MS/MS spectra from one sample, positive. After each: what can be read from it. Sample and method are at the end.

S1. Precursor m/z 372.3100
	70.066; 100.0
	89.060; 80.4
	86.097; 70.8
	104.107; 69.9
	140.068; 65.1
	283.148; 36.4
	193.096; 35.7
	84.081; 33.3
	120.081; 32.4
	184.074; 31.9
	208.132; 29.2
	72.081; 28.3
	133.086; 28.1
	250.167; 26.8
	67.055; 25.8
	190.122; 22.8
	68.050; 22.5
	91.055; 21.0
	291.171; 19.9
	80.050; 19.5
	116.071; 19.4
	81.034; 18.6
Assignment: Fragments with one fitting formula: 116.071 C5H10NO2+, 104.107 C5H14NO+, 91.055 C7H7+, 89.060 C4H9O2+, 86.097 C5H12N+, 84.081 C5H10N+, 80.050 C5H6N+, 72.081 C4H10N+, 70.066 C4H8N+, 68.050 C4H6N+, 67.055 C5H7+. Commonly read as 104.107 (choline), 91.055 (benzyl or tropylium), 89.060 (polyethylene glycol unit), though other structures fit. Retention time: 3.3 min.

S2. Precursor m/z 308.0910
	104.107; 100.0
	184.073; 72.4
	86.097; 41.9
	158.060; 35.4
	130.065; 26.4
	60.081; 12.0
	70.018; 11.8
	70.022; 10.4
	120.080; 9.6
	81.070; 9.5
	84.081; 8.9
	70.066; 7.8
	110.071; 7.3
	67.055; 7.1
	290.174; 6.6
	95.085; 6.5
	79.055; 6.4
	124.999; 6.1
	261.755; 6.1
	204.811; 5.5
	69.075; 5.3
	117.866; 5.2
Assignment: Fragments with one fitting formula: 104.107 C5H14NO+, 86.097 C5H12N+, 84.081 C5H10N+, 81.070 C6H9+, 79.055 C6H7+, 70.066 C4H8N+, 67.055 C5H7+, 60.081 C3H10N+. Commonly read as 104.107 (choline), though other structures fit. Tentative formulas, best first: C10H18N3O6S+, score 0.16. Retention time: 3.3 min.

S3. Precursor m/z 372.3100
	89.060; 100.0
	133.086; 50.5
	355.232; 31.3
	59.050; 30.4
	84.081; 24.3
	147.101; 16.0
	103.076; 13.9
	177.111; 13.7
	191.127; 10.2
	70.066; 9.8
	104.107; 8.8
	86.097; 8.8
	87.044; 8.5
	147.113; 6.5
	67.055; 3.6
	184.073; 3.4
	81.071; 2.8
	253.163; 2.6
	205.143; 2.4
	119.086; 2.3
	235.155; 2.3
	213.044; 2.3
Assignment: Best ion formula, uncertain: C21H42NO4+. Confidence 0.60. Retention time: 3.4 min.
Fragment ions: 191.127 C9H19O4+; 147.101 C7H15O3+; 104.107 C5H14NO+; 103.076 C5H11O2+; 87.044 C4H7O2+; 86.097 C5H12N+; 84.081 C5H10N+; 70.066 C4H8N+; 59.050 C3H7O+

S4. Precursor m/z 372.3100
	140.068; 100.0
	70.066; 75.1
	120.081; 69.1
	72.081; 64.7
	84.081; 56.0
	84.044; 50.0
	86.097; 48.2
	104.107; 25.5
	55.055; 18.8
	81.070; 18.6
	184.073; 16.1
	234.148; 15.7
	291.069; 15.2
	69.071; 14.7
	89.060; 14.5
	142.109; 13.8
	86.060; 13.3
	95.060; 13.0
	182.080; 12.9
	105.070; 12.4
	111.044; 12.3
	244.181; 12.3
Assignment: Best ion formula, uncertain: C21H42NO4+. This scan alone may not settle the call. Confidence 0.69. Retention time: 3.3 min.
Fragment ions: 120.081 C8H10N+; 111.044 C6H7O2+; 105.070 C8H9+; 104.107 C5H14NO+; 86.097 C5H12N+; 86.060 C4H8NO+; 84.081 C5H10N+; 84.044 C4H6NO+; 81.070 C6H9+; 72.081 C4H10N+; 70.066 C4H8N+; 69.071 C5H9+; 55.055 C4H7+

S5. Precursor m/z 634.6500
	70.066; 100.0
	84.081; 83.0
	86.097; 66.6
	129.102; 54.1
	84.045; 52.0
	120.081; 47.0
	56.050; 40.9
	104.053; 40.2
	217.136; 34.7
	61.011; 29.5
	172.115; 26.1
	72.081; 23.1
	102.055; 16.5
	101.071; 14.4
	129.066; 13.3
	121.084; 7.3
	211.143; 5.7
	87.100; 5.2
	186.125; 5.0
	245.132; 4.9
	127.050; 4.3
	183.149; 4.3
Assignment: Tentative formulas, best first: C42H84NO2+, score 0.72. If C42H84NO2+: peaks explained: 120.081 C8H10N+, 102.055 C4H8NO2+, 86.097 C5H12N+, 84.081 C5H10N+, 84.045 C4H6NO+, 72.081 C4H10N+, 70.066 C4H8N+, 56.050 C3H6N+. Retention time: 3.3 min.

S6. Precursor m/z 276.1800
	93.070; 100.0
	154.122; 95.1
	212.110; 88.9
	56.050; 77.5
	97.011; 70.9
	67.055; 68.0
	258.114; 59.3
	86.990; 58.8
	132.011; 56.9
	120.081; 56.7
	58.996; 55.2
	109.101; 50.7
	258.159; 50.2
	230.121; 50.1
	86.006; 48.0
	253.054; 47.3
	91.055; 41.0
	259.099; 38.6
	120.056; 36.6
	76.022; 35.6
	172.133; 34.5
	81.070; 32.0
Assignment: The ion is C13H26NO5+. This scan alone may not settle the call. Retention time: 3.3 min.

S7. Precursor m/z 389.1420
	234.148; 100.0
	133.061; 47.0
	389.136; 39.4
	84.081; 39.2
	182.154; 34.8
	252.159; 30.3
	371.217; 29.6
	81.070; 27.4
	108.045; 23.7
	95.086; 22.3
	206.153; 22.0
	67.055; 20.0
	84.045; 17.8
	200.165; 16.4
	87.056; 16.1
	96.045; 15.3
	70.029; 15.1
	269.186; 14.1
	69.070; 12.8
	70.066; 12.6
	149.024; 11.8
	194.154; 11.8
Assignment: Fragments with one fitting formula: 95.086 C7H11+, 87.056 C3H7N2O+, 84.081 C5H10N+, 84.045 C4H6NO+, 81.070 C6H9+, 70.066 C4H8N+, 70.029 C3H4NO+, 69.070 C5H9+, 67.055 C5H7+. Commonly read as 84.081 (lysine or pipecolate immonium), 84.045 (glutamate or glutamine fragment), though other structures fit. Retention time: 3.3 min.

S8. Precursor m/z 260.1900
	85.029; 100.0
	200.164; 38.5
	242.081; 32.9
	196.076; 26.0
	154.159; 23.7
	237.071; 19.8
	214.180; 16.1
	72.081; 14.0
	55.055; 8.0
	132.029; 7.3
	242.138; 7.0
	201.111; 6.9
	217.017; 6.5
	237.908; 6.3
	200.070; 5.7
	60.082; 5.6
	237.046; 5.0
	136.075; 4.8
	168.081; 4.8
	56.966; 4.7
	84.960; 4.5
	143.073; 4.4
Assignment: Fragments with one fitting formula: 154.159 C10H20N+, 72.081 C4H10N+, 60.082 C3H10N+, 55.055 C4H7+. Retention time: 3.3 min.

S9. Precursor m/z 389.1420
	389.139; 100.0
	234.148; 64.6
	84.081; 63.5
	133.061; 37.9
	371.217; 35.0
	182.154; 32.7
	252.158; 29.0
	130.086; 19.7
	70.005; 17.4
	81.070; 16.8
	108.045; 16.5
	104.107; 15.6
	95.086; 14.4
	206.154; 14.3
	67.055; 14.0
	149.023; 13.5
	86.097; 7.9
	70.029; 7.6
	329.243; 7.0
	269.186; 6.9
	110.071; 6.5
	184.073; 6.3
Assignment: Fragments with one fitting formula: 104.107 C5H14NO+, 95.086 C7H11+, 86.097 C5H12N+, 84.081 C5H10N+, 81.070 C6H9+, 70.029 C3H4NO+, 67.055 C5H7+. Commonly read as 104.107 (choline), 84.081 (lysine or pipecolate immonium), though other structures fit. Retention time: 3.3 min.

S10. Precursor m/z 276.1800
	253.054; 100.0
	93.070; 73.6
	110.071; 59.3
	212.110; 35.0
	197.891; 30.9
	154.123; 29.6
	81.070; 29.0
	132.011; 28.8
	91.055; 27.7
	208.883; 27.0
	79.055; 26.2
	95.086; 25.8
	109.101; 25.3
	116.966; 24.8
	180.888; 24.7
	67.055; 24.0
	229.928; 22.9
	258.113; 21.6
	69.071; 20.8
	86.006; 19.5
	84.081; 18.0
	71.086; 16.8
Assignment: Ion C13H26NO5+, likely [M+H]+ of C13H25NO5; structure open. This scan alone may not settle the call. Confidence 0.90. Retention time: 3.4 min.
Fragment ions: 154.123 C9H16NO+; 109.101 C8H13+; 95.086 C7H11+; 93.070 C7H9+; 91.055 C7H7+; 84.081 C5H10N+; 81.070 C6H9+; 79.055 C6H7+; 71.086 C5H11+; 69.071 C5H9+; 67.055 C5H7+

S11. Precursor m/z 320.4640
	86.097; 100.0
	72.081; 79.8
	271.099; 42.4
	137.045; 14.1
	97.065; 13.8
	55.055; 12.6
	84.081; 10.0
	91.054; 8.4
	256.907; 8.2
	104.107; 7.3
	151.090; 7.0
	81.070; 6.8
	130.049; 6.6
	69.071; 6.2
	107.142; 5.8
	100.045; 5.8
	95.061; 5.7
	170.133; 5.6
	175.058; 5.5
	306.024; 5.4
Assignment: Fragments with one fitting formula: 104.107 C5H14NO+, 95.061 C5H7N2+, 91.054 C7H7+, 86.097 C5H12N+, 84.081 C5H10N+, 81.070 C6H9+, 72.081 C4H10N+, 69.071 C5H9+, 55.055 C4H7+. Commonly read as 86.097 (leucine or isoleucine immonium), though other structures fit. Retention time: 3.3 min.

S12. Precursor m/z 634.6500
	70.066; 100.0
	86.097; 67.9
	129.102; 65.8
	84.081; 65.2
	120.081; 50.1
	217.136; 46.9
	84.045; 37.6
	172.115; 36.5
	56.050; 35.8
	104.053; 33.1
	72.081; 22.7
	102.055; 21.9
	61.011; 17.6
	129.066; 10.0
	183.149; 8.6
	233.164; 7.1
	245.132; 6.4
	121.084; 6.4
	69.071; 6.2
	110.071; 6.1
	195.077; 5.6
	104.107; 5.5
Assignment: Fragments with one fitting formula: 104.107 C5H14NO+, 102.055 C4H8NO2+, 86.097 C5H12N+, 84.081 C5H10N+, 84.045 C4H6NO+, 72.081 C4H10N+, 70.066 C4H8N+, 69.071 C5H9+, 56.050 C3H6N+. Commonly read as 86.097 (leucine or isoleucine immonium), 84.081 (lysine or pipecolate immonium), 84.045 (glutamate or glutamine fragment), though other structures fit. Retention time: 3.3 min.

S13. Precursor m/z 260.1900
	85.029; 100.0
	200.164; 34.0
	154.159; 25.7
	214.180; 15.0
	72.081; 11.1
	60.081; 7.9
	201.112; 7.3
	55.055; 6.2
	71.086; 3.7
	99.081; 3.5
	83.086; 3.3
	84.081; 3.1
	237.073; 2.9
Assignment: Fragments with one fitting formula: 154.159 C10H20N+, 72.081 C4H10N+, 60.081 C3H10N+, 55.055 C4H7+. Retention time: 3.3 min.

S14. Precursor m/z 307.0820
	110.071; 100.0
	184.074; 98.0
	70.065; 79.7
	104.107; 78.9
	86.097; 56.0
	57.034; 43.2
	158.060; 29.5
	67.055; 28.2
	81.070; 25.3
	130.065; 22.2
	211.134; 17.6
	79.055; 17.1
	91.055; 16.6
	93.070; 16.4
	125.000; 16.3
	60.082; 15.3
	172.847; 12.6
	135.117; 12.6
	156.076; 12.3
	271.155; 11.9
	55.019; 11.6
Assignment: Fragments with one fitting formula: 135.117 C10H15+, 104.107 C5H14NO+, 93.070 C7H9+, 91.055 C7H7+, 86.097 C5H12N+, 81.070 C6H9+, 79.055 C6H7+, 70.065 C4H8N+, 67.055 C5H7+, 60.082 C3H10N+, 57.034 C3H5O+, 55.019 C3H3O+. Commonly read as 104.107 (choline), 91.055 (benzyl or tropylium), 70.065 (proline immonium), though other structures fit. Retention time: 3.3 min.

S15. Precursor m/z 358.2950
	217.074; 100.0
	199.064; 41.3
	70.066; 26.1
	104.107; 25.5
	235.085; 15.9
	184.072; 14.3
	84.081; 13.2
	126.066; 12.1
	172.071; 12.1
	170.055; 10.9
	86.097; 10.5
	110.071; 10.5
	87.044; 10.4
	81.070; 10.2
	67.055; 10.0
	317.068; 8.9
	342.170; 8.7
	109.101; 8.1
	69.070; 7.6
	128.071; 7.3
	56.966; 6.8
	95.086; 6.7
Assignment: Best ion formula, uncertain: C20H40NO4+. This scan alone may not settle the call. Retention time: 3.3 min.

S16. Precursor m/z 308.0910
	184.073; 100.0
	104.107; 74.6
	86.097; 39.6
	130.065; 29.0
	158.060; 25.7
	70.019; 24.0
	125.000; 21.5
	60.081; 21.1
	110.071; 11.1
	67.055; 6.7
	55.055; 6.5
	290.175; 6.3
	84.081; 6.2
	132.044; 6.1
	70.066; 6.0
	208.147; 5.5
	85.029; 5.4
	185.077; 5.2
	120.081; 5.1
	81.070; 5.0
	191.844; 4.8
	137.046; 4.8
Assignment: Fragments with one fitting formula: 130.065 C9H8N+, 120.081 C8H10N+, 104.107 C5H14NO+, 86.097 C5H12N+, 85.029 C4H5O2+, 84.081 C5H10N+, 70.066 C4H8N+, 67.055 C5H7+, 60.081 C3H10N+, 55.055 C4H7+. Commonly read as 130.065 (indole methylene), 104.107 (choline), though other structures fit. Tentative formulas, best first: C10H18N3O6S+, score 0.13. Retention time: 3.3 min.

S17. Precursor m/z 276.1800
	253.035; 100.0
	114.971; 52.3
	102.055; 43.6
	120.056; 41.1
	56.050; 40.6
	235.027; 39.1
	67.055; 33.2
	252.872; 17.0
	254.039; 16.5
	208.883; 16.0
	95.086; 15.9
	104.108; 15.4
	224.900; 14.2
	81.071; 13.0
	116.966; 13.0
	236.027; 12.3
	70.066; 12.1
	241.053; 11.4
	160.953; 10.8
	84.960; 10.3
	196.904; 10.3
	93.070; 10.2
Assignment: Fragments with one fitting formula: 104.108 C5H14NO+, 102.055 C4H8NO2+, 95.086 C7H11+, 93.070 C7H9+, 81.071 C6H9+, 70.066 C4H8N+, 67.055 C5H7+, 56.050 C3H6N+. Commonly read as 104.108 (choline), though other structures fit. Retention time: 3.3 min.

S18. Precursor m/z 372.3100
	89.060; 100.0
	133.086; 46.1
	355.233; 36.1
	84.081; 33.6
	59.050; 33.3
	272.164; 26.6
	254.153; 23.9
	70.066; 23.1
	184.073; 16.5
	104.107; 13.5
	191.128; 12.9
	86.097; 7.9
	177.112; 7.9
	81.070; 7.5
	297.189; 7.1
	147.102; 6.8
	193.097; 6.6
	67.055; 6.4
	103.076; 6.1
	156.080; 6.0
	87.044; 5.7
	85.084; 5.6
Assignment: Best ion formula, uncertain: C21H42NO4+. Confidence 0.60. Retention time: 3.3 min.
Fragment ions: 191.128 C9H19O4+; 147.102 C7H15O3+; 104.107 C5H14NO+; 103.076 C5H11O2+; 87.044 C4H7O2+; 86.097 C5H12N+; 84.081 C5H10N+; 81.070 C6H9+; 70.066 C4H8N+; 67.055 C5H7+; 59.050 C3H7O+

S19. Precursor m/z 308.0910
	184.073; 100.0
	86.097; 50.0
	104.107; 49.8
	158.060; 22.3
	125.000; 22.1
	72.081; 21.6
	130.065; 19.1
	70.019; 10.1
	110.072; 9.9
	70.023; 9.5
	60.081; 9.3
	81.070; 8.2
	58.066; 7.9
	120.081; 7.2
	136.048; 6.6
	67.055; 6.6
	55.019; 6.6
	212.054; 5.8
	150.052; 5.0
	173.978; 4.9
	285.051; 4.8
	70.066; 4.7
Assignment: Fragments with one fitting formula: 104.107 C5H14NO+, 86.097 C5H12N+, 81.070 C6H9+, 72.081 C4H10N+, 67.055 C5H7+, 60.081 C3H10N+, 58.066 C3H8N+, 55.019 C3H3O+. Commonly read as 104.107 (choline), though other structures fit. Retention time: 3.3 min.

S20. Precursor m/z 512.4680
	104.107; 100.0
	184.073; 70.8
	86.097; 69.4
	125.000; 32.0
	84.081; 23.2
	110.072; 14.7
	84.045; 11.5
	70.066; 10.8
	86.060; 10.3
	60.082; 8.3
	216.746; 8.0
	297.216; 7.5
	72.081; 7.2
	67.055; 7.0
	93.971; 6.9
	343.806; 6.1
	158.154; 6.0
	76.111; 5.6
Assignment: Fragments with one fitting formula: 104.107 C5H14NO+, 86.097 C5H12N+, 86.060 C4H8NO+, 84.081 C5H10N+, 84.045 C4H6NO+, 72.081 C4H10N+, 70.066 C4H8N+, 67.055 C5H7+, 60.082 C3H10N+. Commonly read as 104.107 (choline), 84.081 (lysine or pipecolate immonium), though other structures fit. Retention time: 3.3 min.

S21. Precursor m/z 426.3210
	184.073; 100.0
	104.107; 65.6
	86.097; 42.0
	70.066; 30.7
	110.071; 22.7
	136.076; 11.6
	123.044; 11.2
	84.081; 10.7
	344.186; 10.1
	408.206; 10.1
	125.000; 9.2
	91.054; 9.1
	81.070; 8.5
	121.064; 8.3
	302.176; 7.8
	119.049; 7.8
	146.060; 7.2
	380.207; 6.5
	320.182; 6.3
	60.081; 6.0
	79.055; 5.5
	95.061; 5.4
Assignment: Fragments with one fitting formula: 104.107 C5H14NO+, 95.061 C5H7N2+, 91.054 C7H7+, 86.097 C5H12N+, 84.081 C5H10N+, 81.070 C6H9+, 79.055 C6H7+, 70.066 C4H8N+, 60.081 C3H10N+. Commonly read as 104.107 (choline), 70.066 (proline immonium), though other structures fit. Retention time: 3.3 min.

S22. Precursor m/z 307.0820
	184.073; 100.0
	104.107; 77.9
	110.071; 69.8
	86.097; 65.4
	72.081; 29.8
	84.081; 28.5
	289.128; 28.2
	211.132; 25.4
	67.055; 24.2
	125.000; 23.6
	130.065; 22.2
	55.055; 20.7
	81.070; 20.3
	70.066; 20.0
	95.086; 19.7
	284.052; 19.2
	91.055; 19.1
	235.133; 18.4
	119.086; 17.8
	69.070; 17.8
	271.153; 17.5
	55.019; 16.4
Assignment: Fragments with one fitting formula: 119.086 C9H11+, 104.107 C5H14NO+, 95.086 C7H11+, 91.055 C7H7+, 86.097 C5H12N+, 84.081 C5H10N+, 81.070 C6H9+, 72.081 C4H10N+, 70.066 C4H8N+, 69.070 C5H9+, 67.055 C5H7+, 55.055 C4H7+, 55.019 C3H3O+. Commonly read as 104.107 (choline), 91.055 (benzyl or tropylium), 84.081 (lysine or pipecolate immonium), though other structures fit. Retention time: 3.3 min.

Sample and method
Organism: Papio
MS platform: Q Exactive
Preparation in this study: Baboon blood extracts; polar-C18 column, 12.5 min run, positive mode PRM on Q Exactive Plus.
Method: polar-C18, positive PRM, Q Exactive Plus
Material: blood
Project: Massive UTEP BB Pos PRM 04192019
MassIVE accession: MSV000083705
